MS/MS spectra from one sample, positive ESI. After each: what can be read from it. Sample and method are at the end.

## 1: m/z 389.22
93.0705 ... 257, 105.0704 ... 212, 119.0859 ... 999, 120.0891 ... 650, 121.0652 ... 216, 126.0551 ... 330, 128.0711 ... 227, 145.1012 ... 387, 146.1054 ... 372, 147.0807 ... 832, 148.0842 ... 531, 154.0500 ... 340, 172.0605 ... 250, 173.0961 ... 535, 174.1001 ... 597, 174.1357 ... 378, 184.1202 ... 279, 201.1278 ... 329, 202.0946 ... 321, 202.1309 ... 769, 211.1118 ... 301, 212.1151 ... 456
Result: Low-mass fragments fit 174.1357 C6H16N5O+, 154.0500 C7H8NO3+, 147.0807 C10H11O+, 145.1012 C11H13+, 128.0711 C6H10NO2+, 126.0551 C6H8NO2+, 121.0652 C8H9O+, 119.0859 C9H11+, 105.0704 C8H9+, 93.0705 C7H9+. tR 2.9 min.

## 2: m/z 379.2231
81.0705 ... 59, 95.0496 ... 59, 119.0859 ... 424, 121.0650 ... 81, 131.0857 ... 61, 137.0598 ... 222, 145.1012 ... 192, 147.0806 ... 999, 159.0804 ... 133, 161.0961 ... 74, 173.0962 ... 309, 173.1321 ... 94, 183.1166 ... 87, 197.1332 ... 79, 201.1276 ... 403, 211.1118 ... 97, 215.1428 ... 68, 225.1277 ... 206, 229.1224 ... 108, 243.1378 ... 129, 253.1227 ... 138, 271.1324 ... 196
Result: Low-mass fragments fit 147.0806 C10H11O+, 131.0857 C10H11+, 121.0650 C8H9O+, 119.0859 C9H11+, 95.0496 C6H7O+, 81.0705 C6H9+. tR 3.0 min.

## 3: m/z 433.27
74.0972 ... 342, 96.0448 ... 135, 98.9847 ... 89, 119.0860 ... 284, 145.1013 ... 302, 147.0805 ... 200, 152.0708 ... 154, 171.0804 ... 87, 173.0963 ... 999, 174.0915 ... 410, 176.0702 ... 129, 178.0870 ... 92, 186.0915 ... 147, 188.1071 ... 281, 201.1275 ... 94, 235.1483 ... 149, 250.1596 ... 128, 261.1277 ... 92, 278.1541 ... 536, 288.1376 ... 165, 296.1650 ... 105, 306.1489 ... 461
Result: Low-mass fragments fit 174.0915 C11H12NO+, 173.0963 C12H13O+, 152.0708 C8H10NO2+, 145.1013 C11H13+, 119.0860 C9H11+, 96.0448 C5H6NO+, 74.0972 C4H12N+. tR 3.0 min.

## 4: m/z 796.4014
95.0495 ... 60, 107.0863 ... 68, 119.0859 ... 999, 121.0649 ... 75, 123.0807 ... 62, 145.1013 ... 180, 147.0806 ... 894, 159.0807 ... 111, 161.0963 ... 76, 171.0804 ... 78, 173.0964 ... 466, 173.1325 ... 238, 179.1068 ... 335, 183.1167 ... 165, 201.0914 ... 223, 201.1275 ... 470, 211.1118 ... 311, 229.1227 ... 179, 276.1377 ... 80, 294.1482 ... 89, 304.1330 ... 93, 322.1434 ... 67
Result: Low-mass fragments fit 173.0964 C12H13O+, 161.0963 C11H13O+, 159.0807 C11H11O+, 147.0806 C10H11O+, 145.1013 C11H13+, 123.0807 C8H11O+, 121.0649 C8H9O+, 119.0859 C9H11+, 107.0863 C8H11+, 95.0495 C6H7O+. tR 2.9 min.

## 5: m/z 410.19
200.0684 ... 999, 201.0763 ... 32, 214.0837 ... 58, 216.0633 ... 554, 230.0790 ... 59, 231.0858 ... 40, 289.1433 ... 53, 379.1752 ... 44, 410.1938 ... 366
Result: Unassigned. tR 3.0 min.

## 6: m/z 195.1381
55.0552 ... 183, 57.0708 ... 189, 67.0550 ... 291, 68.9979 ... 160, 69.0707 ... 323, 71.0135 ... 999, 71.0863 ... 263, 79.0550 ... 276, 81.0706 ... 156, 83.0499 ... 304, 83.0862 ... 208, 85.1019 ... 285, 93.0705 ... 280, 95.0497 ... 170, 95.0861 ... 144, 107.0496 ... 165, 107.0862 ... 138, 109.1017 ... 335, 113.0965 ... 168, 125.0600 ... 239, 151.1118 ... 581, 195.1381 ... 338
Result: Low-mass fragments fit 151.1118 C10H15O+, 125.0600 C7H9O2+, 113.0965 C7H13O+, 109.1017 C8H13+, 107.0862 C8H11+, 107.0496 C7H7O+, 95.0861 C7H11+, 95.0497 C6H7O+, 93.0705 C7H9+, 85.1019 C6H13+, 83.0862 C6H11+, 83.0499 C5H7O+, 81.0706 C6H9+, 79.0550 C6H7+. tR 3.1 min.

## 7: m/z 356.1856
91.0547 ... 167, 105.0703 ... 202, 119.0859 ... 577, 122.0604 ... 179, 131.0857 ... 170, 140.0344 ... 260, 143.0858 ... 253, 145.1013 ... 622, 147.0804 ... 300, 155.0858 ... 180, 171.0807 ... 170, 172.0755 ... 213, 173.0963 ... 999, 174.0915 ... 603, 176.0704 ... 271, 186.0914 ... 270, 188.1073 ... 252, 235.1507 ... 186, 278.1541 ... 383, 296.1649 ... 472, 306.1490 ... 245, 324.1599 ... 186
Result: Low-mass fragments fit 174.0915 C11H12NO+, 173.0963 C12H13O+, 171.0807 C12H11O+, 155.0858 C12H11+, 145.1013 C11H13+, 143.0858 C11H11+, 140.0344 C6H6NO3+, 131.0857 C10H11+, 122.0604 C7H8NO+, 119.0859 C9H11+, 105.0703 C8H9+, 91.0547 C7H7+. tR 2.8 min.

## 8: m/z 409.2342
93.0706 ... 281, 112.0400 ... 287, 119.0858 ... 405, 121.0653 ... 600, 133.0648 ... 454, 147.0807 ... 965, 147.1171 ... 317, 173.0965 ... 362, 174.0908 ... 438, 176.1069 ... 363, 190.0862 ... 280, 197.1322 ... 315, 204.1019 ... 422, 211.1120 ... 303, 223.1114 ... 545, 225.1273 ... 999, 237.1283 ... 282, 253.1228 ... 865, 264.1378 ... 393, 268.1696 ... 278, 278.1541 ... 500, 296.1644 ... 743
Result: Reads as calcium adduct ion (CaC17H39NO7+). tR 3.0 min.

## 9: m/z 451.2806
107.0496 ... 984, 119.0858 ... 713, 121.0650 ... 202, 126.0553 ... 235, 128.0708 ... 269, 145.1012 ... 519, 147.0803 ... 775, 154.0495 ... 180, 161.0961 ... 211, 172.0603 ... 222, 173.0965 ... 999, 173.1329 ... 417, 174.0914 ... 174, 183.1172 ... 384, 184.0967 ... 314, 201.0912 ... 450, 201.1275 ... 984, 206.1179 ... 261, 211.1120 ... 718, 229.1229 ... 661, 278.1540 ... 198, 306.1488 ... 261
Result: Low-mass fragments fit 173.1329 C13H17+, 128.0708 C6H10NO2+, 126.0553 C6H8NO2+, 121.0650 C8H9O+, 119.0858 C9H11+, 107.0496 C7H7O+. tR 2.9 min.

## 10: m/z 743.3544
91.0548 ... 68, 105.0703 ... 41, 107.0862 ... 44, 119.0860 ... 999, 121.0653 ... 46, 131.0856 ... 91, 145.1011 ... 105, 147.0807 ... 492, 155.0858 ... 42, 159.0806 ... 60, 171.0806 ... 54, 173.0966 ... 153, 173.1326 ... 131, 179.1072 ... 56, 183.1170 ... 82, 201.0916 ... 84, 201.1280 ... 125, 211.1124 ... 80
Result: Low-mass fragments fit 173.1326 C13H17+, 171.0806 C12H11O+, 159.0806 C11H11O+, 147.0807 C10H11O+, 131.0856 C10H11+, 119.0860 C9H11+, 91.0548 C7H7+. tR 2.9 min.

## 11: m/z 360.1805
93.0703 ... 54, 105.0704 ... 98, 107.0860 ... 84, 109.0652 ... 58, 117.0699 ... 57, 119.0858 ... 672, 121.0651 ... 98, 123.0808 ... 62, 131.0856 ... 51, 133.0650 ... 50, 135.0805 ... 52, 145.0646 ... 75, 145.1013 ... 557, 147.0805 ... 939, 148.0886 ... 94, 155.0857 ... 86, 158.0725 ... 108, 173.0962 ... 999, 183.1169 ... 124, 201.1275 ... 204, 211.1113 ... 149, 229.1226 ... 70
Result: Low-mass fragments fit 155.0857 C12H11+, 147.0805 C10H11O+, 145.1013 C11H13+, 135.0805 C9H11O+, 131.0856 C10H11+, 123.0808 C8H11O+, 121.0651 C8H9O+, 119.0858 C9H11+, 117.0699 C9H9+, 109.0652 C7H9O+, 107.0860 C8H11+, 105.0704 C8H9+, 93.0703 C7H9+. tR 3.0 min.

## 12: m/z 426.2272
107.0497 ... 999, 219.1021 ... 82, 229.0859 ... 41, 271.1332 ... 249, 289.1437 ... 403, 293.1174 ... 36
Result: Low-mass fragments fit 107.0497 C7H7O+. tR 2.9 min.

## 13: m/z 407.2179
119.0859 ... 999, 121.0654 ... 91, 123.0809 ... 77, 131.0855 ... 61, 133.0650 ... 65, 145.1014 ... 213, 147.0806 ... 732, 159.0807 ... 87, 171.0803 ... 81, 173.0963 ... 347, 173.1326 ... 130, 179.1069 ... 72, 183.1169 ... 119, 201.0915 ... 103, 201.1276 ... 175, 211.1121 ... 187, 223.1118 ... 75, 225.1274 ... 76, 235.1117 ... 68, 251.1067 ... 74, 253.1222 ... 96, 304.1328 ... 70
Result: Low-mass fragments fit 173.1326 C13H17+, 173.0963 C12H13O+, 159.0807 C11H11O+, 147.0806 C10H11O+, 145.1014 C11H13+, 133.0650 C9H9O+, 131.0855 C10H11+, 123.0809 C8H11O+, 121.0654 C8H9O+, 119.0859 C9H11+. tR 2.9 min.

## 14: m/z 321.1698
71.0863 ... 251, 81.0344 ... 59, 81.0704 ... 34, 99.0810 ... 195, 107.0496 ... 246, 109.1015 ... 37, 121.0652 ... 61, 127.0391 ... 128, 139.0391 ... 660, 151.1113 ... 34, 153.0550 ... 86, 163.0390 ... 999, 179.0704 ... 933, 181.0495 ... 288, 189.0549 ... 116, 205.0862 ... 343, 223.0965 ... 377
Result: Low-mass fragments fit 153.0550 C8H9O3+, 139.0391 C7H7O3+, 127.0391 C6H7O3+, 121.0652 C8H9O+, 107.0496 C7H7O+, 99.0810 C6H11O+. tR 3.0 min.

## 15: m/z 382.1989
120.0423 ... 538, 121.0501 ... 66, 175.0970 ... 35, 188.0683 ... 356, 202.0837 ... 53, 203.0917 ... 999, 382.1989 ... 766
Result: Low-mass fragments fit 121.0501 C4H9O4+. tR 3.0 min.

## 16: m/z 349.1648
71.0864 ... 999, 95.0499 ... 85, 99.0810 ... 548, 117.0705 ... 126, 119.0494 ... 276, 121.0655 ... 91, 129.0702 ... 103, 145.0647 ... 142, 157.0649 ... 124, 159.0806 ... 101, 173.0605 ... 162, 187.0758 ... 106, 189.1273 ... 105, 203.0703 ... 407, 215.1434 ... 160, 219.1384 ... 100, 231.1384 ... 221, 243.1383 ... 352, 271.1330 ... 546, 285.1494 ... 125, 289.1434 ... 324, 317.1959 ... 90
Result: Low-mass fragments fit 159.0806 C11H11O+, 157.0649 C11H9O+, 129.0702 C10H9+, 121.0655 C8H9O+, 117.0705 C9H9+, 99.0810 C6H11O+, 95.0499 C6H7O+. tR 2.9 min.

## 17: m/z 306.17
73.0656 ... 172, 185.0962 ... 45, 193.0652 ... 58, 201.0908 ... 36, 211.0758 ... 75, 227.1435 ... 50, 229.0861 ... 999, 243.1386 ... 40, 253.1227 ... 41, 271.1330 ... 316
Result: Unassigned. tR 3.0 min.

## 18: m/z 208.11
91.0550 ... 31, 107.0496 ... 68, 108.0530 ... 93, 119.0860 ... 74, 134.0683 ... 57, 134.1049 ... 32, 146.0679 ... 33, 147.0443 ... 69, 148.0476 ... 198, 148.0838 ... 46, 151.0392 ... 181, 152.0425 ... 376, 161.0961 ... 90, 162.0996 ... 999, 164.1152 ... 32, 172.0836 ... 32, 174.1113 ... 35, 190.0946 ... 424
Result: Low-mass fragments fit 151.0392 C8H7O3+, 119.0860 C9H11+, 107.0496 C7H7O+. tR 3.0 min.

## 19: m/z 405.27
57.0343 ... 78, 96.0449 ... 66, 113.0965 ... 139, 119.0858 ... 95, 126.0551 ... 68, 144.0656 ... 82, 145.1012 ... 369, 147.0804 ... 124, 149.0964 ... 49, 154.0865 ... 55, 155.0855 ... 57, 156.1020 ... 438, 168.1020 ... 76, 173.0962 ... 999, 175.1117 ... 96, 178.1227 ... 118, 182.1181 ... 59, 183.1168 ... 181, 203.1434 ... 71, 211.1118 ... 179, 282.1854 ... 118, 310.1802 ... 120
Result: Low-mass fragments fit 156.1020 C8H14NO2+, 154.0865 C8H12NO2+, 145.1012 C11H13+, 144.0656 C6H10NO3+, 126.0551 C6H8NO2+, 119.0858 C9H11+, 113.0965 C7H13O+, 96.0449 C5H6NO+. tR 3.0 min.

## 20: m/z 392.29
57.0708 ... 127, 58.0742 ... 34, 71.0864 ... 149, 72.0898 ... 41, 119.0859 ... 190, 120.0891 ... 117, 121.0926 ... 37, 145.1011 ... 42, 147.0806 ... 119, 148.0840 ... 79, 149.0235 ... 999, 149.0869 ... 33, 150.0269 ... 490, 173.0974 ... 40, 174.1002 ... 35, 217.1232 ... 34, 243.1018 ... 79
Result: Low-mass fragments fit 149.0235 C8H5O3+, 147.0806 C10H11O+, 119.0859 C9H11+. tR 2.9 min.

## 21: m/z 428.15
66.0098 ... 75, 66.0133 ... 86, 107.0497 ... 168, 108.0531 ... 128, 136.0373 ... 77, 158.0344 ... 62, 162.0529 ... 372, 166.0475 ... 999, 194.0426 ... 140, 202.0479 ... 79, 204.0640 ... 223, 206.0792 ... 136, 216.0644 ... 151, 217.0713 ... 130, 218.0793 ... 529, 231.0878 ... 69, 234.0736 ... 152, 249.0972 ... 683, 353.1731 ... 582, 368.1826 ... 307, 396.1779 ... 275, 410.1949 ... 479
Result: Low-mass fragments fit 107.0497 C7H7O+. tR 3.0 min.

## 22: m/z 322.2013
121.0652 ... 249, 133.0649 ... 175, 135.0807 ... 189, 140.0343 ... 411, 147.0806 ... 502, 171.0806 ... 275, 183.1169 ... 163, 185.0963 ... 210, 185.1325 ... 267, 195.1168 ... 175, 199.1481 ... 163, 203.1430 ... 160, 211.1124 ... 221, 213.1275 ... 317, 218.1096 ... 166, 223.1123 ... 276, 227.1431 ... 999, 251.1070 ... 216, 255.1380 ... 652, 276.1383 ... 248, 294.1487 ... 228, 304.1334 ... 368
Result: Low-mass fragments fit 147.0806 C10H11O+, 140.0343 C6H6NO3+, 135.0807 C9H11O+, 133.0649 C9H9O+, 121.0652 C8H9O+. tR 2.8 min.

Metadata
Species: Penicillium sp.
MS platform: Q-Exactive Plus
Preparation in this study: Q-Exactive Plus, data-dependent MS2, positive mode.
Sample metadata: medium: potato dextrose broth, SPE-depleted; method: Q-Exactive Plus, ddMS2, positive mode
Project: Penicillium sp SPE DepletedMedia
Keywords: Penicillium
MassIVE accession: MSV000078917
